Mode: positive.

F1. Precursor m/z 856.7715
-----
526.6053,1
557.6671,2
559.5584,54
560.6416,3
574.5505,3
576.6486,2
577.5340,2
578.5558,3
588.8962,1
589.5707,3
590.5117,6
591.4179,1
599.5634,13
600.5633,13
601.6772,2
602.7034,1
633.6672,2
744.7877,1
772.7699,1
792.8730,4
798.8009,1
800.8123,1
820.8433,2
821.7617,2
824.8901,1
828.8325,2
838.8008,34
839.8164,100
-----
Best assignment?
Tentative composition C55H102NO5+. This scan alone may not settle the call. It comes off at 27.8 min.

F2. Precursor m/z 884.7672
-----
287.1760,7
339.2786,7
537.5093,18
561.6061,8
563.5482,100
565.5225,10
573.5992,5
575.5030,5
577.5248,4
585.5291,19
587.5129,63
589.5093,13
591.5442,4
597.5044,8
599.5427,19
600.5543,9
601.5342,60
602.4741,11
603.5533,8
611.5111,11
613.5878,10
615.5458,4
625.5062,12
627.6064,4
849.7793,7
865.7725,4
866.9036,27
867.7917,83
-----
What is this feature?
Tentative composition C56H102NO6+. It comes off at 27.6 min.

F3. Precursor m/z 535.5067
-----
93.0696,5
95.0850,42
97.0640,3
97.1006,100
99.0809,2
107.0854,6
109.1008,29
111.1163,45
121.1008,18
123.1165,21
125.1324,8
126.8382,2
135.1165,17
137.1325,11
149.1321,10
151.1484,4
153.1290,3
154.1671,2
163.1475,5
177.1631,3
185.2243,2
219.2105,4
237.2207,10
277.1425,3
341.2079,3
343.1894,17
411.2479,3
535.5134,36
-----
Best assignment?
Formula candidates: C35H67O3+ 0.85. If C35H67O3+: main product ions: 237.2207 C16H29O+, 163.1475 C12H19+, 151.1484 C11H19+, 149.1321 C11H17+, 137.1325 C10H17+, 135.1165 C10H15+, 125.1324 C9H17+, 123.1165 C9H15+, 121.1008 C9H13+, 111.1163 C8H15+, 109.1008 C8H13+, 107.0854 C8H11+, 97.1006 C7H13+, 95.0850 C7H11+, 93.0696 C7H9+. It comes off at 28.2 min.

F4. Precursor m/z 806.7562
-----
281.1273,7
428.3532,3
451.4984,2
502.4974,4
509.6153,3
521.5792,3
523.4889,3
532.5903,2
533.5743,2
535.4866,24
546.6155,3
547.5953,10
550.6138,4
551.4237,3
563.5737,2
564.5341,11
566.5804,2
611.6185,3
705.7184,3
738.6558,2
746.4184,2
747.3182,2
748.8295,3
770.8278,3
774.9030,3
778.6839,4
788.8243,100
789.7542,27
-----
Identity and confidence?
Tentative composition C51H100NO5+. It comes off at 28.2 min.

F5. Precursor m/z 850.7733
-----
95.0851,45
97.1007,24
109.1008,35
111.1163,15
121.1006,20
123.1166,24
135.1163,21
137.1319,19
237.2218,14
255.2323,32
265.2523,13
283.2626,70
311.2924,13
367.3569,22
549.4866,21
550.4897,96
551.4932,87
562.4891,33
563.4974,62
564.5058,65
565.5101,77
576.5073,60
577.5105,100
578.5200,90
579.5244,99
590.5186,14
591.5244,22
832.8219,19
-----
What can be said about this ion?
Ion formula C53H102NO6+; adduct and structure open. The selected precursor is its M+2 isotope peak. It comes off at 27.8 min.

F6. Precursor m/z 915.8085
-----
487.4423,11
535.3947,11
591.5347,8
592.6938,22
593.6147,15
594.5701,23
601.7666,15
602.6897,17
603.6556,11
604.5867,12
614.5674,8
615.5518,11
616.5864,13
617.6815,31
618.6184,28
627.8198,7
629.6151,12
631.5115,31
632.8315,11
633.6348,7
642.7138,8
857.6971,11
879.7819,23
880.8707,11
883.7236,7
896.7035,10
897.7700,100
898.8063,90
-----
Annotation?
Tentative composition C57H107N2O6+. Another ion of the same compound would help confirm this. It comes off at 28.0 min.

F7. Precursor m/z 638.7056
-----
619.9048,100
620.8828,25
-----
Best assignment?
Likely inorganic or metal-containing ion. This scan alone may not settle the call. (p = 0.78). It comes off at 28.0 min.

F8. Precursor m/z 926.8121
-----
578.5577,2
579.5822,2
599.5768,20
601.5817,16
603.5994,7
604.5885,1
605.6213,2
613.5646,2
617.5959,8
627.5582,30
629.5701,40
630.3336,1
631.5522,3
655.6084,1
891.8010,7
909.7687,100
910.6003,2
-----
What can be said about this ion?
Tentative composition C59H108NO6+. It comes off at 28.0 min.

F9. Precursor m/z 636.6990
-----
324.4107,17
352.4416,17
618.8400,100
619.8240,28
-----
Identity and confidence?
Likely inorganic or metal-containing ion. This scan alone may not settle the call. (p = 0.78). It comes off at 27.9 min.

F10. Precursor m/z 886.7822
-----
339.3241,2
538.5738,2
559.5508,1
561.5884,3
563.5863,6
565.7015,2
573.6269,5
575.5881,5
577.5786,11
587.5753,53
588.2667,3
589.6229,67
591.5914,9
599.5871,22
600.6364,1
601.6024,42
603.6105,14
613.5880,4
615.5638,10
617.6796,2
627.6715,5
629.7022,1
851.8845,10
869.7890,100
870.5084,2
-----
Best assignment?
Tentative composition C56H104NO6+. It comes off at 27.7 min.

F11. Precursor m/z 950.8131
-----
267.1839,2
285.1275,4
295.1967,2
313.2503,6 <C22H33O+>
339.2797,5
367.2753,3
595.5048,3
603.5858,100 <C44H75+>
605.5829,6 <C40H77O3+>
617.6911,8 <C44H89+>
623.5321,17
625.6227,3
627.6805,9 <C45H87+>
629.5797,44
631.5855,69 <C38H79O6+>
632.2574,2
637.5575,4
639.5396,4
641.7037,2
651.5524,37 <C40H75O6+>
653.5601,6
655.5784,4
665.6403,2
679.6335,2
915.8621,7
932.3302,3
933.1338,17
933.8580,88
-----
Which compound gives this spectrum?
Tentative composition C61H108NO6+. It comes off at 27.9 min.

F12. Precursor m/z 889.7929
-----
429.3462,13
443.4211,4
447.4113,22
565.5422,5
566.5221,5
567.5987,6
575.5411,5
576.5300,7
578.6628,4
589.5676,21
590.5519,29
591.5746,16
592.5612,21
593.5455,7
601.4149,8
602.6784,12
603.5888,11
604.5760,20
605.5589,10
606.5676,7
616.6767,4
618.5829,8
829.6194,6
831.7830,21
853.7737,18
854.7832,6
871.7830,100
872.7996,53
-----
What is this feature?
Tentative composition C55H105N2O6+. Another ion of the same compound would help confirm this. It comes off at 27.9 min.

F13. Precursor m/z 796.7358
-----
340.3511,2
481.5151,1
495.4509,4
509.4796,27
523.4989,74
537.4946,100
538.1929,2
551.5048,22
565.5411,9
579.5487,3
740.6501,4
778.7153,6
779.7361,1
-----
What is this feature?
Ion formula C49H98NO6+; adduct and structure open. This scan alone may not settle the call. It comes off at 27.7 min.

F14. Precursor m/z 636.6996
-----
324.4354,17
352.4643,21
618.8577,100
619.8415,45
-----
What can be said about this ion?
Likely inorganic or metal-containing ion. This scan alone may not settle the call. (p = 0.78). It comes off at 28.1 min.

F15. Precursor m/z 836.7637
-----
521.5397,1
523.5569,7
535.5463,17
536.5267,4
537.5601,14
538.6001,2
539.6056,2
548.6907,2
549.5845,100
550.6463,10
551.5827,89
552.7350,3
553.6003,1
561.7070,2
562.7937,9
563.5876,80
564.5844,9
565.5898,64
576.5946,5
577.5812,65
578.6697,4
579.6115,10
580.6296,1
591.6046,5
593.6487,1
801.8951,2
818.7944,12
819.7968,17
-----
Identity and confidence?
Ion formula C52H102NO6+; adduct and structure open. This scan alone may not settle the call. It comes off at 27.8 min.

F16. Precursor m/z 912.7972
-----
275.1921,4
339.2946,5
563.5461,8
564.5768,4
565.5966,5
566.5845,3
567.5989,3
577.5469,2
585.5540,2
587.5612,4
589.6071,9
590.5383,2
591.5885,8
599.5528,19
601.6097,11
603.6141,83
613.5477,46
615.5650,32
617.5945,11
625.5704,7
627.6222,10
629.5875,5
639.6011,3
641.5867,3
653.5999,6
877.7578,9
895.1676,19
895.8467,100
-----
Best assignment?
Tentative composition C58H106NO6+. It comes off at 27.8 min.

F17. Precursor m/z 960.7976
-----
257.2975,1
271.2773,3
275.2478,1
289.2777,2
349.2932,5 <C19H41O5+>
361.3259,1
363.3017,10
563.5836,1
613.5881,6 <C42H77O2+>
623.6751,1
635.6078,2
637.5621,100
638.1796,3
639.6110,14
641.6150,1
647.6743,3
649.6009,1
651.5911,49 <C41H79O5+>
652.3733,1
653.6028,2
655.5761,3
669.7424,1
680.6909,3
859.7928,1
925.9271,7
942.0815,2
943.1640,22
943.8938,54
-----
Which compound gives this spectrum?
Tentative composition C62H106NO6+. (p = 0.87). It comes off at 27.7 min.

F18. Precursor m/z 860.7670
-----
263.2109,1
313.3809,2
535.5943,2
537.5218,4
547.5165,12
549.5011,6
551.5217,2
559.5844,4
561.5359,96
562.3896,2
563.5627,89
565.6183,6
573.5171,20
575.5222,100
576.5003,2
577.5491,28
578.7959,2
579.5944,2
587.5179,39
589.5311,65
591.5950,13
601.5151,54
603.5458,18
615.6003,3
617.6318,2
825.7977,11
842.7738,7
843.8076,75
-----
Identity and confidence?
Tentative composition C54H102NO6+. It comes off at 27.8 min.

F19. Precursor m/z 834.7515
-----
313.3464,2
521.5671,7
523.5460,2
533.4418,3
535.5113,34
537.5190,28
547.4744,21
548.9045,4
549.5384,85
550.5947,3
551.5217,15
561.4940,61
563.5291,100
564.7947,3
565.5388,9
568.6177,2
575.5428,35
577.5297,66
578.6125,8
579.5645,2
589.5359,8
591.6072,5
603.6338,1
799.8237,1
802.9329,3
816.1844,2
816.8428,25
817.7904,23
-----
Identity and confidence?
Tentative composition C52H100NO6+. It comes off at 27.9 min.

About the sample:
Source given for the study: soil microbial community
Instrument: LTQ Orbitrap Velos Pro
Method: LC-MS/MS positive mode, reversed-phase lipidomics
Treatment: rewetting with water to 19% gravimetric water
Material: arid grassland soil
Time: 90 min after wet-up
Study: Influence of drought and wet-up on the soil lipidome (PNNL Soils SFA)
